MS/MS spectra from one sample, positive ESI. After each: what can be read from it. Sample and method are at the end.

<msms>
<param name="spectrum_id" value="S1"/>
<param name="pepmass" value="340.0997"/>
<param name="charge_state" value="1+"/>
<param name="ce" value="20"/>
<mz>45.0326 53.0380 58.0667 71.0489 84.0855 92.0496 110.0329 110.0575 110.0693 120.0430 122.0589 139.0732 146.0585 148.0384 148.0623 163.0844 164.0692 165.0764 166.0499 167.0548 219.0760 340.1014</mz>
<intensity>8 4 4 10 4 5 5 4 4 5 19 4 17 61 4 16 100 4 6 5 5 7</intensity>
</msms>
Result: Best ion formula, uncertain: C15H18NO8+. (p = 0.89). Elutes at 5.3 min.
Peak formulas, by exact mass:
  340.1014 = precursor
  167.0548 = C5H11O6+ loss of C10H7NO2
  164.0692 = C9H10NO2+ loss of C6H8O6
  148.0384 = C8H6NO2+ loss of C7H12O6
  146.0585 = C9H8NO+ loss of C6H10O7
  122.0589 = C7H8NO+
  120.0430 = C7H6NO+
  92.0496 = C6H6N+
  71.0489 = C4H7O+
  45.0326 = C2H5O+
Structure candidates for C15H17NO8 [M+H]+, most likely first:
  C=CC(=O)Nc1ccc(OC2OC(C(=O)O)C(O)C(O)C2O)cc1, p=8%
  O=C1CCc2cc(OC3OC(C(=O)O)C(O)C(O)C3O)ccc2N1, p=3%
  something else, p=89%

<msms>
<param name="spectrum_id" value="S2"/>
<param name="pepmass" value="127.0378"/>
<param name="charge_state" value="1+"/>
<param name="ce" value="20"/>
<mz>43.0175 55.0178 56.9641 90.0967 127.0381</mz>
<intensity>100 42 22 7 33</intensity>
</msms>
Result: Best ion formula, uncertain: C6H7O3+. (p = 0.84). Elutes at 5.3 min.
Peak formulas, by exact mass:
  127.0381 = precursor
  55.0178 = C3H3O+ loss of C3H4O2
  43.0175 = C2H3O+ loss of C4H4O2

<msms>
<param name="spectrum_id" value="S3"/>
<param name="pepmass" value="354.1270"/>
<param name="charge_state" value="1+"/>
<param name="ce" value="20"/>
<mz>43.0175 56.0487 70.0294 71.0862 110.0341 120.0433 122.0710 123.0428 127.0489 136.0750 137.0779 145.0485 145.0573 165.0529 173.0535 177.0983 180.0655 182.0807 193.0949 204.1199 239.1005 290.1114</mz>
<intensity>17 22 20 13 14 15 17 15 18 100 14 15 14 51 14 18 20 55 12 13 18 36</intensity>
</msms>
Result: [M+H]+ of C15H19N3O7; a weak lead is Asp-Gly-Tyr, NC(CC(=O)O)C(=O)NCC(=O)NC(Cc1ccc(O)cc1)C(=O)O or something close to it. A better scan would help confirm this. (p = 0.54). Elutes at 5.3 min.
Peak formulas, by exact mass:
  290.1114 = C14H16N3O4+ loss of CH2O2 + H2O
  239.1005 = C11H15N2O4+ loss of C4H5NO3
  193.0949 = C10H13N2O2+ loss of C5H7NO5
  182.0807 = C9H12NO3+ loss of C6H8N2O4
  173.0535 = C6H9N2O4+ loss of C9H11NO3
  165.0529 = C9H9O3+ loss of C6H11N3O4
  145.0485 = C6H9O4+
  136.0750 = C8H10NO+
  127.0489 = C5H7N2O2+
  123.0428 = C7H7O2+
  122.0710 = C6H8N3+
  120.0433 = C7H6NO+
  110.0341 = C4H4N3O+
  56.0487 = C3H6N+
  43.0175 = C2H3O+
Structure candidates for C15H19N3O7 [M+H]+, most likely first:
  Asp-Gly-Tyr, NC(CC(=O)O)C(=O)NCC(=O)NC(Cc1ccc(O)cc1)C(=O)O, p=54%
  Gly-Asp-Tyr, NCC(=O)NC(CC(=O)O)C(=O)NC(Cc1ccc(O)cc1)C(=O)O, p=3%
  something else, p=43%

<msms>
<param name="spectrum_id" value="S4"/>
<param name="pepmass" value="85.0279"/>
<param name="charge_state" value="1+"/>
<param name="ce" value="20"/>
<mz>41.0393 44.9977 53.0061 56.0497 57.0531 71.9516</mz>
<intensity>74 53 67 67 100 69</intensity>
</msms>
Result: The ion is C4H5O2+. A better scan would help confirm this. Much of the strong signal is not assigned to this ion. Elutes at 5.3 min.

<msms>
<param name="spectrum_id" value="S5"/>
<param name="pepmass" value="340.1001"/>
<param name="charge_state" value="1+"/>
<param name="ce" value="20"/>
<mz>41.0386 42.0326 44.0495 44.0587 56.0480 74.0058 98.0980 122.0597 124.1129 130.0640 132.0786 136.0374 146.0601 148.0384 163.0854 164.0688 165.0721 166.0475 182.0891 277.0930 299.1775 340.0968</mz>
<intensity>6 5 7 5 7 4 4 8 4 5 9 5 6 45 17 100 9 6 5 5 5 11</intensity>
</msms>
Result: Likely formula C15H17NO8 ([M+H]+, ion C15H18NO8+). A better scan would help confirm this. (p = 0.79). Elutes at 5.3 min.
Peak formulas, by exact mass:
  340.0968 = precursor
  164.0688 = C9H10NO2+ loss of C6H8O6
  148.0384 = C8H6NO2+ loss of C7H12O6
  136.0374 = C7H6NO2+
  130.0640 = C9H8N+
  122.0597 = C7H8NO+
  44.0495 = C2H6N+
  42.0326 = C2H4N+
  41.0386 = C3H5+

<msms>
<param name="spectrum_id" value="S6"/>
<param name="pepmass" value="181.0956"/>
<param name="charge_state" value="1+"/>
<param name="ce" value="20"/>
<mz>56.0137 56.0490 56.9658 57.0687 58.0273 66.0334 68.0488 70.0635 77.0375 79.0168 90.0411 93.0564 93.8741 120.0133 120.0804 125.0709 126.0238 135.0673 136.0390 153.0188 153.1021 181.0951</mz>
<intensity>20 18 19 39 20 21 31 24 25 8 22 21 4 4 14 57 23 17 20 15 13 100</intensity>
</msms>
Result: Best ion formula, uncertain: C9H13N2O2+. (p = 0.80). Elutes at 5.3 min.
Peak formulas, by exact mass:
  181.0951 = precursor
  153.1021 = C8H13N2O+ loss of CO
  136.0390 = C7H6NO2+ loss of C2H7N
  135.0673 = C8H9NO+•
  125.0709 = C6H9N2O+ loss of C3H4O
  120.0804 = C8H10N+ loss of CH3NO2
  93.0564 = C6H7N+•
  79.0168 = C5H3O+ loss of C4H10N2O
  77.0375 = C6H5+ loss of C3H8N2O2
  68.0488 = C4H6N+ loss of C5H7NO2
  66.0334 = C4H4N+ loss of C5H9NO2
  57.0687 = C4H9+ loss of C5H4N2O2
  56.0490 = C3H6N+ loss of C6H7NO2

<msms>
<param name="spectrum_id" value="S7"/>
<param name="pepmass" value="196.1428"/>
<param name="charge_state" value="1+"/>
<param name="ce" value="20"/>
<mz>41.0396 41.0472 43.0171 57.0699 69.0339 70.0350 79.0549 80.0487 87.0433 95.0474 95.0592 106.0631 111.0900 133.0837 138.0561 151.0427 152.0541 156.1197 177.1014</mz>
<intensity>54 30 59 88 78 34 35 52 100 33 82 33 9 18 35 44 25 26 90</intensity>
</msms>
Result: Small ions: 95.0592 C5H7N2+, 80.0487 C5H6N+, 57.0699 C4H9+, 43.0171 C2H3O+. No formula scored well. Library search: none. Elutes at 5.3 min.

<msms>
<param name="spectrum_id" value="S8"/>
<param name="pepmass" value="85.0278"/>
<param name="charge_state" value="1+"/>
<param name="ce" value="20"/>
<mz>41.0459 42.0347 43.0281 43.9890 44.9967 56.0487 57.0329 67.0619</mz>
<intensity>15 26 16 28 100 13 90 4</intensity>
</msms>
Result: Likely formula C4H4O2 ([M+H]+, ion C4H5O2+). A better scan would help confirm this. (p = 0.75). Elutes at 5.3 min.
Peak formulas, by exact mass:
  57.0329 = C3H5O+ loss of CO
  44.9967 = CHO2+ loss of C3H4

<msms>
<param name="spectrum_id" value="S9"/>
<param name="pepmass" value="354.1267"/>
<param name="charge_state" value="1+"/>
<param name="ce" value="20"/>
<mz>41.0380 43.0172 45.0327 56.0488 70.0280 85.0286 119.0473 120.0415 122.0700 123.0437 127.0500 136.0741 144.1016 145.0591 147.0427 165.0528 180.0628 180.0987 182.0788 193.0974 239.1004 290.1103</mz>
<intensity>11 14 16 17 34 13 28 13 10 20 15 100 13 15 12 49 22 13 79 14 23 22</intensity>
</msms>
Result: [M+H]+ of C15H19N3O7; a weak lead is Asp-Gly-Tyr, NC(CC(=O)O)C(=O)NCC(=O)NC(Cc1ccc(O)cc1)C(=O)O or something close to it. Class: Polypeptides. A better scan would help confirm this. (p = 0.51). Elutes at 5.3 min.
Peak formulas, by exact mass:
  239.1004 = C11H15N2O4+ loss of C4H5NO3
  165.0528 = C9H9O3+ loss of C6H11N3O4
  147.0427 = C9H7O2+
  145.0591 = C5H9N2O3+
  144.1016 = C7H14NO2+
  136.0741 = C8H10NO+
  127.0500 = C5H7N2O2+
  123.0437 = C7H7O2+
  122.0700 = C6H8N3+
  85.0286 = C4H5O2+
  70.0280 = C3H4NO+
  56.0488 = C3H6N+
  45.0327 = C2H5O+
  43.0172 = C2H3O+
  41.0380 = C3H5+
Structure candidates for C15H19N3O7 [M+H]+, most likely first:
  Asp-Gly-Tyr, NC(CC(=O)O)C(=O)NCC(=O)NC(Cc1ccc(O)cc1)C(=O)O, p=51%
  Gly-Asp-Tyr, NCC(=O)NC(CC(=O)O)C(=O)NC(Cc1ccc(O)cc1)C(=O)O, p=4%
  something else, p=45%

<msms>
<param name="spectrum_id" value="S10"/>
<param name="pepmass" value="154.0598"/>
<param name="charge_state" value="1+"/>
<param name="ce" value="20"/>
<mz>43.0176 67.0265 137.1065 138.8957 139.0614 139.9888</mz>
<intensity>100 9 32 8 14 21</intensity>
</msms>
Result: Best ion formula, uncertain: C6H8N3O2+. (p = 0.74). Elutes at 5.3 min.
Peak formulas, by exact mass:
  43.0176 = C2H3O+ loss of C4H5N3O
Structure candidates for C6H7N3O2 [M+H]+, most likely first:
  Methyl 3-aminopyrazine-2-carboxylic acid, COC(=O)c1nccnc1N, p=8%
  (3-aminopyrazin-2-yl)methyl formate, Nc1nccnc1COC=O, p=3%
  something else, p=89%

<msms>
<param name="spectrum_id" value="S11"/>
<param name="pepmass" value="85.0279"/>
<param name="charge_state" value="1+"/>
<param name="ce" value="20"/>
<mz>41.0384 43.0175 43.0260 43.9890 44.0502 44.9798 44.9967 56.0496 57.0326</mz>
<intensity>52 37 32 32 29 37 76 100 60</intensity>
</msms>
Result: The ion is C4H5O2+. May be an in-source fragment. (p = 0.97). Elutes at 5.3 min.
Peak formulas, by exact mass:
  57.0326 = C3H5O+ loss of CO
  44.9967 = CHO2+ loss of C3H4
  43.0175 = C2H3O+ loss of C2H2O
  41.0384 = C3H5+ loss of CO2

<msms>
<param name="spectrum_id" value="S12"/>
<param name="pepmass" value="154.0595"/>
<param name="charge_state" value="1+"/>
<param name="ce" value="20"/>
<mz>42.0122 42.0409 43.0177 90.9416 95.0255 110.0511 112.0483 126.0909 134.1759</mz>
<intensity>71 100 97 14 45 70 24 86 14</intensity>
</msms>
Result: Best ion formula, uncertain: C6H8N3O2+. A better scan would help confirm this. Much of the strong signal is not assigned to this ion. Elutes at 5.3 min.

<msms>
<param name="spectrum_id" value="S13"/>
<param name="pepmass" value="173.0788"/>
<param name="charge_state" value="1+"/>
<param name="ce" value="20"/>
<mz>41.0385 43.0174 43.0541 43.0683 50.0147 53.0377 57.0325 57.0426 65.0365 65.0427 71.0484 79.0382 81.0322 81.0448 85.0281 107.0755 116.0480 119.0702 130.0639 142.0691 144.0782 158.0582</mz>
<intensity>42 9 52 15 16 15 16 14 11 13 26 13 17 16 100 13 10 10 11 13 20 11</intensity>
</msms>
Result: Best ion formula, uncertain: C8H13O4+. May be an in-source fragment. (p = 0.79). Elutes at 5.3 min.
Peak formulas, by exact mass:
  119.0702 = C5H11O3+ loss of C3H2O
  85.0281 = C4H5O2+ loss of C4H8O2
  81.0322 = C5H5O+ loss of C3H8O3
  79.0382 = C2H7O3+ loss of C6H6O
  71.0484 = C4H7O+ loss of C4H6O3
  57.0325 = C3H5O+ loss of C5H8O3
  53.0377 = C4H5+ loss of C4H8O4
  50.0147 = C4H2+•
  43.0541 = C3H7+ loss of C5H6O4
  43.0174 = C2H3O+ loss of C6H10O3
  41.0385 = C3H5+ loss of C5H8O4

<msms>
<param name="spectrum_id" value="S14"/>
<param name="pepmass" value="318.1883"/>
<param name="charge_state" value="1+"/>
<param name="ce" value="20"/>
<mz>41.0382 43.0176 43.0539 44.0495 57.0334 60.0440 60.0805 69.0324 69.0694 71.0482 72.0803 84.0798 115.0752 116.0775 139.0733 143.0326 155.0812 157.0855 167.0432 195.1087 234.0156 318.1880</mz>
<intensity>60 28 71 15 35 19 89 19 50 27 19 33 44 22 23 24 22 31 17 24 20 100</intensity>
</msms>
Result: Best ion formula, uncertain: C15H28NO6+. A better scan would help confirm this. (p = 0.81). Elutes at 5.3 min.
Peak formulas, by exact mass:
  318.1880 = precursor
  157.0855 = C8H13O3+ loss of C7H15NO3
  143.0326 = C6H7O4+ loss of C9H21NO2
  139.0733 = C8H11O2+ loss of C7H17NO4
  115.0752 = C6H11O2+
  84.0798 = C5H10N+
  72.0803 = C4H10N+
  71.0482 = C4H7O+
  69.0694 = C5H9+
  69.0324 = C4H5O+
  60.0805 = C3H10N+
  60.0440 = C2H6NO+
  57.0334 = C3H5O+
  44.0495 = C2H6N+
  43.0539 = C3H7+
  43.0176 = C2H3O+
  41.0382 = C3H5+

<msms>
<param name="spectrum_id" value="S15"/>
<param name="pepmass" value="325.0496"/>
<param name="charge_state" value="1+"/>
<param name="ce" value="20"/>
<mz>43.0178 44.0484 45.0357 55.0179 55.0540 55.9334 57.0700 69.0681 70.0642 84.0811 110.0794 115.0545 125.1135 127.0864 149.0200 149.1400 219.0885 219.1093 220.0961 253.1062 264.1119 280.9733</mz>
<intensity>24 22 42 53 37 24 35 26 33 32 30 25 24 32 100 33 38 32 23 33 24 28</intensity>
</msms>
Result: Neutral losses: C6H8O6 to 149.0200. Small ions: 70.0642 C4H8N+, 57.0700 C4H9+, 55.0540 C4H7+, 55.0179 C3H3O+, 43.0178 C2H3O+. No formula scored well. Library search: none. Elutes at 5.3 min.

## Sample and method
Organism or sample type: Homo sapiens
Instrument: Bruker TIMS tof MS
Preparation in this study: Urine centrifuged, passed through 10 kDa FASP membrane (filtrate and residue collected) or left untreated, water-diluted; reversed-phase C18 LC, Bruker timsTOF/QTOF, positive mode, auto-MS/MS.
Material: urine
Extract: FASP residue (concentrate)
Sample: chromatography: Reversed phase; Bruker Intensity Solo 1.8 C18-2 (2.1 × 100 mm 1.8 μm 90 Å)
Data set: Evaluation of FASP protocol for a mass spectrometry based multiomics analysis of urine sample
